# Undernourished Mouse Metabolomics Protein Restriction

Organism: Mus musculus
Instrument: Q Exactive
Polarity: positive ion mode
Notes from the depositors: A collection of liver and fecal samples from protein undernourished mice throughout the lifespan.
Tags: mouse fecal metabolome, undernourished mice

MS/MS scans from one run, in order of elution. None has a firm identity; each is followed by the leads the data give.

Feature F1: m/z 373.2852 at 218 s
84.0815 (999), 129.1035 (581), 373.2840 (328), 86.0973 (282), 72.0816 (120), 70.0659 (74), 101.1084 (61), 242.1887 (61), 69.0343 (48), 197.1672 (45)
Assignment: C23H37N2O2+; most likely C23H36N2O2 as [M+H]+. No structure assigned. Estimated probability 0.70.
Fragment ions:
  69.0343: C4H5O+
  70.0659: C4H8N+
  72.0816: C4H10N+
  84.0815: C5H10N+
  86.0973: C5H12N+
  101.1084: C5H13N2+
  129.1035: C6H13N2O+
  197.1672: C11H21N2O+
  242.1887: C17H24N+
  373.2840: C23H37N2O2+ precursor

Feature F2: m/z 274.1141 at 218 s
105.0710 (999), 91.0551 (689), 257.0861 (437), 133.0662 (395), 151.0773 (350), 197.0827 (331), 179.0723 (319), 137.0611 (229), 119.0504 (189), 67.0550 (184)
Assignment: Tentative composition C12H20NO4S+. This scan alone may not settle the call. Estimated probability 0.72.
Fragment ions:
  67.0550: C5H7+
  91.0551: C7H7+
  105.0710: C8H9+
  119.0504: C8H7O+
  133.0662: C9H9O+
  137.0611: C8H9O2+
  257.0861: C12H17O4S+

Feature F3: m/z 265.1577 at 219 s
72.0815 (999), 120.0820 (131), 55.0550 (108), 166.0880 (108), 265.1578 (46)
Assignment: Tentative composition C11H25N2O3S+. Estimated probability 0.57.
Fragment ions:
  55.0550: C4H7+
  72.0815: C4H10N+
  120.0820: C8H10N+
  166.0880: C6H16NO2S+
  265.1578: C11H25N2O3S+ precursor

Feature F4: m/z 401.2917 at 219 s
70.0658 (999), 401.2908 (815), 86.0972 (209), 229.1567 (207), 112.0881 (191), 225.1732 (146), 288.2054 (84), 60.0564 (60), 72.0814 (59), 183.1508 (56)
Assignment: C18H37N6O4+; most likely C18H36N6O4 as [M+H]+. No structure assigned. This scan alone may not settle the call. Estimated probability 0.90.
Structure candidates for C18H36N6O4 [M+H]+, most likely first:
  Arg-Ile-Ile, CCC(C)C(NC(=O)C(NC(=O)C(N)CCCN=C(N)N)C(C)CC)C(=O)O 0.08
  Arg-Ile-Leu, CCC(C)C(NC(=O)C(N)CCCN=C(N)N)C(=O)NC(CC(C)C)C(=O)O 0.04
  Arg-Leu-Ile, CCC(C)C(NC(=O)C(CC(C)C)NC(=O)C(N)CCCN=C(N)N)C(=O)O 0.03
  none of these 0.85
Fragment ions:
  70.0658: C4H8N+
  72.0814: C4H10N+
  86.0972: C5H12N+
  112.0881: C5H10N3+
  183.1508: C10H19N2O+
  225.1732: C11H21N4O+
  401.2908: C18H37N6O4+ precursor

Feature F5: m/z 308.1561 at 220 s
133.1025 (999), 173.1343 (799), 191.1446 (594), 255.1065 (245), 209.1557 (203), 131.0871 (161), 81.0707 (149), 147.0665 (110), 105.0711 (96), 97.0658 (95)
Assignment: Tentative composition C13H23N3NaO4+. This ion alone may not settle the call.

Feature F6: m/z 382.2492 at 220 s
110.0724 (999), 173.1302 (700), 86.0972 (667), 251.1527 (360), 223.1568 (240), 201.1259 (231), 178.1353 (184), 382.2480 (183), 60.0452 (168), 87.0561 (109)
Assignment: [M+H]+ of C18H31N5O4; a weak lead is CCC(C)C(NC(=O)C(Cc1cnc[nH]1)NC(=O)C(N)CC(C)C)C(=O)O or something close to it. Likely class: Polypeptides. This scan alone may not settle the call. Estimated probability 0.51.
Fragment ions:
  60.0452: C2H6NO+
  86.0972: C5H12N+
  87.0561: C3H7N2O+
  110.0724: C5H8N3+
  173.1302: C8H17N2O2+
  178.1353: C10H16N3+
  223.1568: C11H19N4O+
  382.2480: C18H32N5O4+ precursor

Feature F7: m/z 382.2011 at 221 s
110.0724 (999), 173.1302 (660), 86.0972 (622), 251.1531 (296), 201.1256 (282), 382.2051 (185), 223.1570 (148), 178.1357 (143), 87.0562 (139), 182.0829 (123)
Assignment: [M+H]+ of C18H27N3O6; a weak lead is Thr-Val-Tyr, CC(C)C(NC(=O)C(N)C(C)O)C(=O)NC(Cc1ccc(O)cc1)C(=O)O or something close to it. This scan alone may not settle the call. Estimated probability 0.51.
Structure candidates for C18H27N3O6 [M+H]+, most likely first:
  Thr-Val-Tyr, CC(C)C(NC(=O)C(N)C(C)O)C(=O)NC(Cc1ccc(O)cc1)C(=O)O 0.32
  none of these 0.68
Fragment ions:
  86.0972: C5H12N+
  87.0562: C3H7N2O+
  110.0724: C5H8N3+
  173.1302: C8H17N2O2+
  182.0829: C9H12NO3+
  251.1531: C17H19N2+

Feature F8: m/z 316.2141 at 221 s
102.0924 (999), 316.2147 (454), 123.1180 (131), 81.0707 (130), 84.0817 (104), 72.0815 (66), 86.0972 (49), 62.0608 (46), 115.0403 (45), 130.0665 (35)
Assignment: C16H30NO5+; most likely C16H29NO5 as [M+H]+. No structure assigned. This scan alone may not settle the call. Estimated probability 0.78.
Fragment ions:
  62.0608: C2H8NO+
  72.0815: C4H10N+
  81.0707: C6H9+
  84.0817: C5H10N+
  86.0972: C5H12N+
  102.0924: C5H12NO+
  115.0403: C5H7O3+
  123.1180: C9H15+
  316.2147: C16H30NO5+ precursor

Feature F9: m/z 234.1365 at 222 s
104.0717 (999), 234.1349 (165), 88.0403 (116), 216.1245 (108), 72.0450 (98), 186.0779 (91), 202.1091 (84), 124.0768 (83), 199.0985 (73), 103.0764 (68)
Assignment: [M+H]+ of C10H19NO5; best candidate, uncertain: Methyl pantothenate, COC(=O)CCNC(=O)C(O)C(C)(C)CO. Estimated probability 0.63.
Structure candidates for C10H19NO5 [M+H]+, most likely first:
  Methyl pantothenate, COC(=O)CCNC(=O)C(O)C(C)(C)CO 0.63
  none of these 0.37
Fragment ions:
  72.0450: C3H6NO+
  88.0403: C3H6NO2+
  103.0764: C5H11O2+
  104.0717: C4H10NO2+
  124.0768: C7H10NO+
  186.0779: C8H12NO4+
  199.0985: C10H15O4+
  202.1091: C9H16NO4+
  216.1245: C10H18NO4+
  234.1349: C10H20NO5+ precursor

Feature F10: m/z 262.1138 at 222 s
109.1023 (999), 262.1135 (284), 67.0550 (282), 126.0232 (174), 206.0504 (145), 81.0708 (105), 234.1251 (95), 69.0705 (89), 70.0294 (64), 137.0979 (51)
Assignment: Tentative composition C11H20NO4S+. This scan alone may not settle the call. Estimated probability 0.50.
Fragment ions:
  67.0550: C5H7+
  69.0705: C5H9+
  70.0294: C3H4NO+
  81.0708: C6H9+
  109.1023: C8H13+
  126.0232: C2H8NO3S+
  137.0979: C9H13O+
  206.0504: C7H12NO4S+
  262.1135: C11H20NO4S+ precursor

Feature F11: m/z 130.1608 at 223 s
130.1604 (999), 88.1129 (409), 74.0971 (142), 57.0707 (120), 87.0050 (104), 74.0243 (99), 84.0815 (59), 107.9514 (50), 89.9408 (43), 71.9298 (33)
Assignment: Ion formula C8H20N+; adduct and structure open. This scan alone may not settle the call. Estimated probability 0.94.
Fragment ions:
  57.0707: C4H9+
  74.0971: C4H12N+
  88.1129: C5H14N+
  130.1604: C8H20N+ precursor

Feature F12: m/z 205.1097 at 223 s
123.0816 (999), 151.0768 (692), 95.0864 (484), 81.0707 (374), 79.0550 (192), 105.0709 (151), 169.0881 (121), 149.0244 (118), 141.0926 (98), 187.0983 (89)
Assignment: Tentative composition C9H17O5+. This scan alone may not settle the call. Estimated probability 0.73.
Structure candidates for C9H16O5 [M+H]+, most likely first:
  4-hydroxynonanedioic acid, O=C(O)CCCCC(O)CCC(=O)O 0.09
  3-hydroxynonanedioic acid, O=C(O)CCCCCC(O)CC(=O)O (in silico) 0.05
  2-hydroxynonanedioic acid, O=C(O)CCCCCCC(O)C(=O)O 0.04
  none of these 0.82
Fragment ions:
  79.0550: C6H7+
  81.0707: C6H9+
  95.0864: C7H11+
  105.0709: C8H9+
  123.0816: C8H11O+
  141.0926: C8H13O2+
  151.0768: C9H11O2+
  169.0881: C9H13O3+
  187.0983: C9H15O4+

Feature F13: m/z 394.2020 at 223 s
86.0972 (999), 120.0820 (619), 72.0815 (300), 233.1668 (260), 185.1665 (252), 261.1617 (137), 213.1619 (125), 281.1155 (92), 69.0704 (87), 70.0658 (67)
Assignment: [M+H]+ of C19H27N3O6; a weak lead is Val-Glu-Phe, CC(C)C(N)C(=O)NC(CCC(=O)O)C(=O)NC(Cc1ccccc1)C(=O)O or something close to it. This scan alone may not settle the call. Estimated probability 0.56.
Structure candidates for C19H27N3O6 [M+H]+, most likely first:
  Val-Glu-Phe, CC(C)C(N)C(=O)NC(CCC(=O)O)C(=O)NC(Cc1ccccc1)C(=O)O 0.56
  none of these 0.44
Fragment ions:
  69.0704: C5H9+
  70.0658: C4H8N+
  72.0815: C4H10N+
  86.0972: C5H12N+
  120.0820: C8H10N+
  185.1665: C10H21N2O+
  233.1668: C14H21N2O+
  261.1617: C15H21N2O2+

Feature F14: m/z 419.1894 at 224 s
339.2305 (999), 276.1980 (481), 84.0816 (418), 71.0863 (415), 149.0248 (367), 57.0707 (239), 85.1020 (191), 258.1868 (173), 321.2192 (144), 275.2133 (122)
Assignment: Mass differences fit SO3 to 339.2305. Small ions: 85.1020 C6H13+, 84.0816 C5H10N+, 71.0863 C5H11+, 57.0707 C4H9+.

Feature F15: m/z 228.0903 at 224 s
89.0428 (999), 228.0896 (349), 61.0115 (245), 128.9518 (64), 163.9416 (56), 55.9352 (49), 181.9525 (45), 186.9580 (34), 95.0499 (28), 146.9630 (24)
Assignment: Tentative composition C11H18NS2+. This scan alone may not settle the call. Estimated probability 0.69.
Fragment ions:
  61.0115: C2H5S+
  89.0428: C4H9S+
  228.0896: C11H18NS2+ precursor

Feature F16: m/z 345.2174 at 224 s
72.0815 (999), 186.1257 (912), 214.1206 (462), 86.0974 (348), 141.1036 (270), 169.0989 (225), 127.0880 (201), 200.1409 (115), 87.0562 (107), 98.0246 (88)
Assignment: C20H29N2O3+; most likely C20H28N2O3 as [M+H]+. No structure assigned. This scan alone may not settle the call. Estimated probability 0.76.
Fragment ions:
  72.0815: C4H10N+
  86.0974: C5H12N+
  87.0562: C3H7N2O+
  98.0246: C4H4NO2+
  127.0880: C6H11N2O+
  141.1036: C7H13N2O+
  169.0989: C8H13N2O2+
  214.1206: C14H16NO+

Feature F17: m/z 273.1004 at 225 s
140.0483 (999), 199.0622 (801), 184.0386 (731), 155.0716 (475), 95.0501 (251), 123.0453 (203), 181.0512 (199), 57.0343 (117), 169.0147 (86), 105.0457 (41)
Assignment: Tentative composition C12H17O7+. This scan alone may not settle the call. Estimated probability 0.70.
Fragment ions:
  57.0343: C3H5O+
  95.0501: C6H7O+
  123.0453: C7H7O2+
  155.0716: C8H11O3+
  169.0147: C7H5O5+
  181.0512: C9H9O4+
  199.0622: C9H11O5+

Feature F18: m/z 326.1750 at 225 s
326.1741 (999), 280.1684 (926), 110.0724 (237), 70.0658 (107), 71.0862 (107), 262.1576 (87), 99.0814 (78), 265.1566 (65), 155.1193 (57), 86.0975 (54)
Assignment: Mass differences fit CH2O2 to 280.1684. Small ions: 86.0975 C5H12N+, 71.0862 C5H11+, 70.0658 C4H8N+. Ranked ion formulas (unconfirmed): C12H28N3O5S+, score 0.24.

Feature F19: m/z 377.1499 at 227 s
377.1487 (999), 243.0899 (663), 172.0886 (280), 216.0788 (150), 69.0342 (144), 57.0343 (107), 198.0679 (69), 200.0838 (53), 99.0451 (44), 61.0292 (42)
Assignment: [M+H]+ of C17H20N4O6; best candidate, uncertain: Riboflavin, Cc1cc2nc3c(=O)[nH]c(=O)nc-3n(CC(O)C(O)C(O)CO)c2cc1C. This scan alone may not settle the call. Estimated probability 0.70.
Structure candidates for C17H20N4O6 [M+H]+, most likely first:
  Riboflavin, Cc1cc2nc3c(=O)[nH]c(=O)nc-3n(CC(O)C(O)C(O)CO)c2cc1C 0.70
  Cc1cc2nc3[nH]c(=O)n(CC(O)C(O)C(O)CO)c(=O)c3nc2cc1C 0.06
  Cc1cc2nc(-c3nnco3)c(=O)n(CC(O)C(O)C(O)CO)c2cc1C 0.05
  none of these 0.19
Fragment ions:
  57.0343: C3H5O+
  61.0292: C2H5O2+
  69.0342: C4H5O+
  99.0451: C5H7O2+
  243.0899: C12H11N4O2+
  377.1487: C17H21N4O6+ precursor

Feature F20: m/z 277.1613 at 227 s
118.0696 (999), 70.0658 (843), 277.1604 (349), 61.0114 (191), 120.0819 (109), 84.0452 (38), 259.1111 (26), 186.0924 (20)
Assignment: C12H25N2O3S+; most likely C12H24N2O3S as [M+H]+. No structure assigned. This scan alone may not settle the call. Estimated probability 0.84.
Fragment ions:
  61.0114: C2H5S+
  70.0658: C4H8N+
  118.0696: C5H12NS+
  120.0819: C8H10N+
  277.1604: C12H25N2O3S+ precursor

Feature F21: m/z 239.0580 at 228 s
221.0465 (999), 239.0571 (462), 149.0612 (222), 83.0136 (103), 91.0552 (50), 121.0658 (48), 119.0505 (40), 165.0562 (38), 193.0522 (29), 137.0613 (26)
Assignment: C11H11O6+; most likely C11H10O6 as [M+H]+. No structure assigned. This scan alone may not settle the call. Estimated probability 0.78.
Fragment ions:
  83.0136: C4H3O2+
  91.0552: C7H7+
  119.0505: C8H7O+
  121.0658: C8H9O+
  149.0612: C9H9O2+
  221.0465: C11H9O5+
  239.0571: C11H11O6+ precursor

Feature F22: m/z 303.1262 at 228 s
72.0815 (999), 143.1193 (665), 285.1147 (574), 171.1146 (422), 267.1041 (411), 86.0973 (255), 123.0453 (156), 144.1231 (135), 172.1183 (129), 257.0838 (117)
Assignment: Mass differences fit H2O to 285.1147, 2 H2O to 267.1041, C2H6O to 257.0838. Small ions: 86.0973 C5H12N+, 72.0815 C4H10N+. Ranked ion formulas (unconfirmed): C16H20N2O2P+, score 0.08.

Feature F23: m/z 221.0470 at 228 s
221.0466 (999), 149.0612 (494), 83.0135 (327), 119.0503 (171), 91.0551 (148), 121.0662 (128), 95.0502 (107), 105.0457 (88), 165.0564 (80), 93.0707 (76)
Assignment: Tentative composition C11H9O5+. This scan alone may not settle the call. Estimated probability 0.87.
Structure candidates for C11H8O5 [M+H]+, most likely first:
  Cc1c(O)ccc2c(C(=O)O)cc(=O)oc12 (in silico) 0.12
  none of these 0.88
Fragment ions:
  83.0135: C4H3O2+
  91.0551: C7H7+
  119.0503: C8H7O+
  121.0662: C8H9O+
  149.0612: C9H9O2+
  165.0564: C9H9O3+
  221.0466: C11H9O5+ precursor

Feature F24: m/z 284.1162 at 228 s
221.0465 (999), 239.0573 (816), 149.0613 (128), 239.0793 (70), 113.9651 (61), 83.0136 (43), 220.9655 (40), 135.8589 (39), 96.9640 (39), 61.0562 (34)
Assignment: Tentative composition C13H18NO6+. This scan alone may not settle the call. Estimated probability 0.73.
Fragment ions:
  83.0136: C4H3O2+
  149.0613: C9H9O2+
  221.0465: C11H9O5+
  239.0573: C11H11O6+

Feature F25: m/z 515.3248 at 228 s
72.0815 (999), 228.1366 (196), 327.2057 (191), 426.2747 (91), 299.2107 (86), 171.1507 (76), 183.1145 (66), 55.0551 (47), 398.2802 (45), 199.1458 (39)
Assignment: C23H43N6O7+; most likely C23H42N6O7 as [M+H]+. No structure assigned. Estimated probability 0.81.
Structure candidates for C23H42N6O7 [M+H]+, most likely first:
  CC(NC(=O)C(NC(=O)C(C)NC(=O)CNC(=O)C(NC(=O)C(N)C(C)C)C(C)C)C(C)C)C(=O)O (in silico) 0.13
  none of these 0.87
Fragment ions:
  55.0551: C4H7+
  72.0815: C4H10N+
  171.1507: C9H19N2O+
  183.1145: C9H15N2O2+
  299.2107: C14H27N4O3+

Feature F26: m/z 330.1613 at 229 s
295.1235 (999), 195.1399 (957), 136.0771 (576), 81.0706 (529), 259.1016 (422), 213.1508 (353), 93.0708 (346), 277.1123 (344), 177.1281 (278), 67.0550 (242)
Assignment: Mass differences fit H2O + NH3 to 295.1235. Small ions: 93.0708 C7H9+, 81.0706 C6H9+, 67.0550 C5H7+. Ranked ion formulas (unconfirmed): C18H21FN3O2+, score 0.10.

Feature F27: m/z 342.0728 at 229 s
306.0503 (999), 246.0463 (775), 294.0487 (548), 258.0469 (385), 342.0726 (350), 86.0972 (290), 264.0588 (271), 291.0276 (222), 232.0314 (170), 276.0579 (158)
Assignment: Mass differences fit 2 H2O to 306.0503. Small ions: 86.0972 C5H12N+.

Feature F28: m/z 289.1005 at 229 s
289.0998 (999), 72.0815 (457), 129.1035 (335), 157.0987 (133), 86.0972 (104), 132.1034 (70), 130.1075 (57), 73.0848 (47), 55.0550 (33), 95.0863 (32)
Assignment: Ranked ion formulas (unconfirmed): C15H17N2O2S+, score 0.85. Top candidate: [M+H]+ of C15H16N2O2S. Assuming C15H17N2O2S+: fragment formulas: 157.0987 C7H13N2O2+, 95.0863 C7H11+, 86.0972 C5H12N+, 72.0815 C4H10N+, 55.0550 C4H7+.

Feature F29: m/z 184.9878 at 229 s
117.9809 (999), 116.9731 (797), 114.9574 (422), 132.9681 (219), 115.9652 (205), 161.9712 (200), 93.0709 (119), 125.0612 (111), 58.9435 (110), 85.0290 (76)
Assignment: Likely inorganic or metal-containing ion. Estimated probability 0.80.

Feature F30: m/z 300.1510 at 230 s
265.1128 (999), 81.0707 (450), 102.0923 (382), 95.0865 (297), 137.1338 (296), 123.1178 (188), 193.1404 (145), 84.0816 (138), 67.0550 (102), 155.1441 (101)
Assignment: Tentative composition C11H26NO6S+. This scan alone may not settle the call. Estimated probability 0.66.
Fragment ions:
  67.0550: C5H7+
  81.0707: C6H9+
  95.0865: C7H11+
  123.1178: C9H15+
  137.1338: C10H17+
  155.1441: C10H19O+
  265.1128: C11H21O5S+

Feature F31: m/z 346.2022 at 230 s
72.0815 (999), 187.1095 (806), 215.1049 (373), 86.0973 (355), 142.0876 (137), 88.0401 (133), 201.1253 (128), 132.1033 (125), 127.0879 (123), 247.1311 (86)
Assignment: Tentative composition C15H28N3O6+. This scan alone may not settle the call. Estimated probability 0.80.
Structure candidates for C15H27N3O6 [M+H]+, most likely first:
  Val-Asp-Ile, CCC(C)C(NC(=O)C(CC(=O)O)NC(=O)C(N)C(C)C)C(=O)O 0.07
  Asp-Val-Ile, CCC(C)C(NC(=O)C(NC(=O)C(N)CC(=O)O)C(C)C)C(=O)O 0.04
  Val-Asp-Leu, CC(C)CC(NC(=O)C(CC(=O)O)NC(=O)C(N)C(C)C)C(=O)O 0.03
  Val-Ile-Asp, CCC(C)C(NC(=O)C(N)C(C)C)C(=O)NC(CC(=O)O)C(=O)O 0.03
  none of these 0.83
Fragment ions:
  72.0815: C4H10N+
  86.0973: C5H12N+
  88.0401: C3H6NO2+
  127.0879: C6H11N2O+
  132.1033: C6H14NO2+
  142.0876: C7H12NO2+
  187.1095: C8H15N2O3+
  247.1311: C10H19N2O5+

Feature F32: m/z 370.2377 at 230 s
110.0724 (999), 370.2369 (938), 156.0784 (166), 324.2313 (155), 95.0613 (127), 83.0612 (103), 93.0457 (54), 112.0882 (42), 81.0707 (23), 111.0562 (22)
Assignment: Tentative composition C18H32N3O5+. This scan alone may not settle the call. Estimated probability 0.75.
Fragment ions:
  83.0612: C4H7N2+
  93.0457: C5H5N2+
  95.0613: C5H7N2+
  110.0724: C5H8N3+
  112.0882: C5H10N3+
  324.2313: C17H30N3O3+
  370.2369: C18H32N3O5+ precursor

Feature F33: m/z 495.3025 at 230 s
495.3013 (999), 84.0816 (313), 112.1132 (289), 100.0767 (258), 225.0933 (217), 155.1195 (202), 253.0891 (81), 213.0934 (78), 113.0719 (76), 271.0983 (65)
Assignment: C28H39N4O4+; most likely C28H38N4O4 as [M+H]+. No structure assigned. This scan alone may not settle the call. Estimated probability 0.86.
Structure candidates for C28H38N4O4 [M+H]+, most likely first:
  O=C1CC2NCCCNCCCCN(CCCN1)C(=O)CCc1ccc(O)c(c1)Oc1ccc2cc1 (in silico) 0.10
  O=C1CC(c2ccc(O)cc2)NCCCNCCCCN(C(=O)C=Cc2ccc(O)cc2)CCCN1 0.03
  none of these 0.87
Fragment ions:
  84.0816: C5H10N+
  100.0767: C5H10NO+
  112.1132: C7H14N+
  113.0719: C5H9N2O+
  155.1195: C8H15N2O+
  213.0934: C14H13O2+
  225.0933: C15H13O2+
  495.3013: C28H39N4O4+ precursor

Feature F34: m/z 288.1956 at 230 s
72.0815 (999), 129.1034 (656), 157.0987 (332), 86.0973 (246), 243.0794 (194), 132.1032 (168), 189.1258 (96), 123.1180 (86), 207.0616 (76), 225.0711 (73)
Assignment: Tentative composition C13H26N3O4+. This scan alone may not settle the call. Estimated probability 0.58.
Structure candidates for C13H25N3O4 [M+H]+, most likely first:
  Val-Gly-Ile, CCC(C)C(NC(=O)CNC(=O)C(N)C(C)C)C(=O)O 0.07
  Val-Gly-Leu, CC(C)CC(NC(=O)CNC(=O)C(N)C(C)C)C(=O)O 0.06
  none of these 0.87
Fragment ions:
  72.0815: C4H10N+
  86.0973: C5H12N+
  123.1180: C9H15+
  129.1034: C6H13N2O+
  132.1032: C6H14NO2+
  157.0987: C7H13N2O2+
